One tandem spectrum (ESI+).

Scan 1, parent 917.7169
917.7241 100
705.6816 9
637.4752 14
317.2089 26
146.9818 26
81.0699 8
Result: Best ion formula, uncertain: C57H98NaO7+. This scan alone may not settle the call. RT 6.5 min.

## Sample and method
Organism or sample type: Zea mays
Mass spectrometer: Q-Exactive
Preparation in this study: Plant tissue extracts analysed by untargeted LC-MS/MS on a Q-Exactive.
Material: root
Treatment: uninoculated control
Time: time point T4
Project: Corn Time Laps II
MassIVE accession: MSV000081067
